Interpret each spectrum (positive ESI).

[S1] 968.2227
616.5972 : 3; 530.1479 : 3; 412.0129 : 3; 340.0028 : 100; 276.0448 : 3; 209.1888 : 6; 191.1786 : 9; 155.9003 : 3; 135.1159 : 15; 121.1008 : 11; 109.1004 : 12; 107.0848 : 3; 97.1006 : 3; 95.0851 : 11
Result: Fragments with one fitting formula: 135.1159 C10H15+, 121.1008 C9H13+, 109.1004 C8H13+. No formula scored well. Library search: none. RT 24.2 min.

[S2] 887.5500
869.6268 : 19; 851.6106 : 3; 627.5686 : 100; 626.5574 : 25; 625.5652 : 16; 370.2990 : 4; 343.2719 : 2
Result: Tentatively the lipid PI 38:5 (C47H81O13P, [M+H]+). The selected precursor is its M+2 isotope peak. RT 24.5 min.

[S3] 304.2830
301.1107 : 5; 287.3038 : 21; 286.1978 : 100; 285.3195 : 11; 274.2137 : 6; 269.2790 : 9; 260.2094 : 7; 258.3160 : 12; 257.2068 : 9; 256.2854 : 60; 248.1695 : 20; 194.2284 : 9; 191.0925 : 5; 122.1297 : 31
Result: Composition C17H38NO3+; not identified further. A better scan would help confirm this. Much of the strong signal is not assigned to this ion. RT 24.7 min.

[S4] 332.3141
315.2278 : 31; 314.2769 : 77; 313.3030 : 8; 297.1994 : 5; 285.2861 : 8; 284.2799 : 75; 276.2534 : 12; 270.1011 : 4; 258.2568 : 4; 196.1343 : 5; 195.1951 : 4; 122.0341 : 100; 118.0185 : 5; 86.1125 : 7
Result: Ion formula probably C19H42NO3+. A better scan would help confirm this. Much of the strong signal is not assigned to this ion. RT 24.7 min.

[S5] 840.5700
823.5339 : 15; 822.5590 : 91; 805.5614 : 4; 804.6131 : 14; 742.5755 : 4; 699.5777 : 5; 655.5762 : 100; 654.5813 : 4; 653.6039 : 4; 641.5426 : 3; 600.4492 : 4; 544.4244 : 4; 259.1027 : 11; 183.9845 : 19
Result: Neutral losses: H2O to 822.5590. Tentatively the lipid PS 40:4 (C46H82NO10P, [M+H]+). A better scan would help confirm this. RT 25.0 min.

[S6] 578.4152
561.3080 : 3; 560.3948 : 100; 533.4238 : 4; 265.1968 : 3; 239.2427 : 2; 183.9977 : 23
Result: Composition C30H61NO7P+; not identified further. A better scan would help confirm this. Much of the strong signal is not assigned to this ion. RT 25.0 min.

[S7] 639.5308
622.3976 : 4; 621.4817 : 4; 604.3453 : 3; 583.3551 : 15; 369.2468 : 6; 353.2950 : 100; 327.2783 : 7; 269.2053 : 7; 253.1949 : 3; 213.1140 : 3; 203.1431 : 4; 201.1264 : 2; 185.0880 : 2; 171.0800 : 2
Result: Composition C42H71O4+; not identified further. A better scan would help confirm this. Much of the strong signal is not assigned to this ion. RT 25.5 min.

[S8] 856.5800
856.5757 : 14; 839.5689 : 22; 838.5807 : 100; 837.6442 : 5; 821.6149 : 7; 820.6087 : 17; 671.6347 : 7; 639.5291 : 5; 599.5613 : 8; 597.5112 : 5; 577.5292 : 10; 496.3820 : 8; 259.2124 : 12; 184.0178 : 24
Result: Ion formula probably C43H85NO13P+. The selected precursor is its M+2 isotope peak. RT 25.7 min.

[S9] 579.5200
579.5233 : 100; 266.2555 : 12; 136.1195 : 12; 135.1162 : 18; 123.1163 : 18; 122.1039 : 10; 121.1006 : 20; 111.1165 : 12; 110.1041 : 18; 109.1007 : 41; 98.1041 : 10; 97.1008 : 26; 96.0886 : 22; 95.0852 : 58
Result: Fragments with one fitting formula: 109.1007 C8H13+, 97.1008 C7H13+, 95.0852 C7H11+. No formula scored well. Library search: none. RT 25.9 min.

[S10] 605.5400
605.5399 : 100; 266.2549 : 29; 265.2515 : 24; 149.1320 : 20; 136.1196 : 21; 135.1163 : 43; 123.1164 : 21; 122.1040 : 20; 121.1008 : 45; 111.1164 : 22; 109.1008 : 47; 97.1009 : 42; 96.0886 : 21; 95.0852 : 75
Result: Fragments with one fitting formula: 121.1008 C9H13+, 109.1008 C8H13+, 95.0852 C7H11+. No formula scored well. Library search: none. RT 26.0 min.

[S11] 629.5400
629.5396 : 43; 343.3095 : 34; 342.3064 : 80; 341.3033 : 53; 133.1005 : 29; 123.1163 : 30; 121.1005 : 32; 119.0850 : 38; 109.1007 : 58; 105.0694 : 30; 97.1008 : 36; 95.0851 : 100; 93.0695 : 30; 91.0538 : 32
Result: Fragments with one fitting formula: 119.0850 C9H11+, 109.1007 C8H13+, 95.0851 C7H11+. No formula scored well. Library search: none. RT 26.1 min.

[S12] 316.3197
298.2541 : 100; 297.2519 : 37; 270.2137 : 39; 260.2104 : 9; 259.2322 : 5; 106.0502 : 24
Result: Ion formula probably C19H42NO2+. A better scan would help confirm this. RT 26.1 min.

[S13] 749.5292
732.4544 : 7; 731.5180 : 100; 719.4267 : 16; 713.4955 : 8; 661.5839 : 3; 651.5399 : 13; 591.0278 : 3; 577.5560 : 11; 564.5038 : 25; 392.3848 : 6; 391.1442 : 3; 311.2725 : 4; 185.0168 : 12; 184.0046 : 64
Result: Neutral losses: H2O to 731.5180. Ion formula probably C40H78O10P+. This ion alone may not settle the call. RT 26.6 min.

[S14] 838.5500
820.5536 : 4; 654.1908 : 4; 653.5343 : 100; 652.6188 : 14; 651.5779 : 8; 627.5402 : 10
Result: Tentatively the lipid PS 40:6 (C46H78NO10P, [M+H]+). The selected precursor is its M+2 isotope peak. RT 26.7 min.

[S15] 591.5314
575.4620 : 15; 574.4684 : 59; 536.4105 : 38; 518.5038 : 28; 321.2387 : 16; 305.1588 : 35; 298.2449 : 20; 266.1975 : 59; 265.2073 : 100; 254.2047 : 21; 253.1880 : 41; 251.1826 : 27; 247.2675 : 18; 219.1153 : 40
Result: Ion formula probably C38H71O4+. A better scan would help confirm this. RT 27.1 min.

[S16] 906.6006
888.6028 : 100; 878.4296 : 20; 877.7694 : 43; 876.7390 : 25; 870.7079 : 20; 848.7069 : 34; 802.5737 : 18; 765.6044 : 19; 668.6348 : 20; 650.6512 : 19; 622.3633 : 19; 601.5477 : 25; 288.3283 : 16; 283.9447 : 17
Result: Ion formula probably C47H89NO13P+. This ion alone may not settle the call. RT 27.1 min.

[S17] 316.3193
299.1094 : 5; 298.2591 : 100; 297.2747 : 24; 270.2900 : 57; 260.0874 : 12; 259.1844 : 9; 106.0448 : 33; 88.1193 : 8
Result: Ion formula probably C19H42NO2+. RT 27.1 min.

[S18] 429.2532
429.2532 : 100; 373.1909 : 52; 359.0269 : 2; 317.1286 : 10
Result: Neutral losses: C4H8 to 373.1909. Tentative formulas, best first: C16H37N4O9+ (75% of fragment height). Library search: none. RT 27.4 min.

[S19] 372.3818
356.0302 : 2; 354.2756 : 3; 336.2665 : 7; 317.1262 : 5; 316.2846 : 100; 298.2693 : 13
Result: Composition C23H50NO2+; not identified further. A better scan would help confirm this. Much of the strong signal is not assigned to this ion. RT 27.6 min.

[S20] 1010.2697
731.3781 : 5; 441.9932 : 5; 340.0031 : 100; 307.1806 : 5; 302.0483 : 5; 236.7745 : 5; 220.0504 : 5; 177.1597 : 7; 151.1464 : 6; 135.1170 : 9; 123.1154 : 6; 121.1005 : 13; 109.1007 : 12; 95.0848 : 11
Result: Fragments with one fitting formula: 121.1005 C9H13+, 109.1007 C8H13+, 95.0848 C7H11+. No formula scored well. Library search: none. RT 27.7 min.

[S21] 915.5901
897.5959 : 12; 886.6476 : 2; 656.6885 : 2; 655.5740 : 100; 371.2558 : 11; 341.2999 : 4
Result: Likely the lipid PI 40:4 (C49H87O13P, [M+H]+). A better scan would help confirm this. RT 27.9 min.

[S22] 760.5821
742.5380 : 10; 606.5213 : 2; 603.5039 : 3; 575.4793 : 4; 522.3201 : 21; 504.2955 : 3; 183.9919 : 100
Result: Ion formula probably C42H83NO8P+. RT 28.3 min.

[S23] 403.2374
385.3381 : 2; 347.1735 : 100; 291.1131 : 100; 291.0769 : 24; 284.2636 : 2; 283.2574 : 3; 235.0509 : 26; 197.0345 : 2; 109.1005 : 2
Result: Tentative formulas, best first: C21H36N2NaO2S+ (67% of fragment height). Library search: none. RT 28.5 min.

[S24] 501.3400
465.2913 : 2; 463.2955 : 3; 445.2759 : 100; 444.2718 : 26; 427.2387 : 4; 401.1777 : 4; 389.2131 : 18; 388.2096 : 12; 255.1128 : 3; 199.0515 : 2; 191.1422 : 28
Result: Tentative formulas, best first: C27H49O8+ (51% of fragment height). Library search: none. RT 28.6 min.

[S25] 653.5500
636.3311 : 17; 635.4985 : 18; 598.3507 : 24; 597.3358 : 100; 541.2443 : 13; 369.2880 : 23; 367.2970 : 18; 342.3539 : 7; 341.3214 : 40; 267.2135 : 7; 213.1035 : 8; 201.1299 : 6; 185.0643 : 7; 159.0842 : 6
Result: Composition C43H73O4+; not identified further. A better scan would help confirm this. Much of the strong signal is not assigned to this ion. RT 29.0 min.

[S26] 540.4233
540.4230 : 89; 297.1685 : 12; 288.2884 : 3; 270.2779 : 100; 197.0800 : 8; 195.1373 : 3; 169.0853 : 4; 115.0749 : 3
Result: Ion formula probably C31H58NO6+. A better scan would help confirm this. RT 29.1 min.

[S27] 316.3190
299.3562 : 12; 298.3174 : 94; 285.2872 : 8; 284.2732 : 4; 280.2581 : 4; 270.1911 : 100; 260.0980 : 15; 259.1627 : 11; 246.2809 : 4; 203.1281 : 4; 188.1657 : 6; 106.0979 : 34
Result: Ion formula probably C19H42NO2+. RT 29.3 min.

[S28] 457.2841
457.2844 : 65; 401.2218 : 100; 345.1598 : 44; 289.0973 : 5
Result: Neutral losses: C4H8 to 401.2218. C28H42O3P+; most likely C28H41O3P as [M+H]+. No structure assigned. RT 29.4 min.
Chance of each structure for C28H41O3P [M+H]+: CC(C)(C)c1cc(C(C)(C)C)c2op(O)oc3c(C(C)(C)C)cc(C(C)(C)C)cc3c2c1, p=0.27 | none of these, p=0.73

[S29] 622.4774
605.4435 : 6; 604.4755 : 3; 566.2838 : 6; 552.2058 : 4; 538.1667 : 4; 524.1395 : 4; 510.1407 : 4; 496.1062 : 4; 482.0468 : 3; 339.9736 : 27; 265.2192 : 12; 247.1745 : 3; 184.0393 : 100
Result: Tentative formulas, best first: C33H69NO7P+ (37% of fragment height). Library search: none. RT 29.4 min.

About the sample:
Sample origin: Homo sapiens
Instrument: LTQ Orbitrap Velos
Study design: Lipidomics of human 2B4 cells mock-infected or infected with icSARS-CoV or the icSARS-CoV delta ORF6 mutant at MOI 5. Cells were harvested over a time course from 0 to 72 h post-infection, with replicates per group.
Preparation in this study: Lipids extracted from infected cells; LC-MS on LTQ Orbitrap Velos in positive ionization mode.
Time: 60 h post-infection
Treatment: mock infection
Material: cells
Method: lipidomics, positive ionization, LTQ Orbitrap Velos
Dose: MOI 5
Strain: 2B4
Data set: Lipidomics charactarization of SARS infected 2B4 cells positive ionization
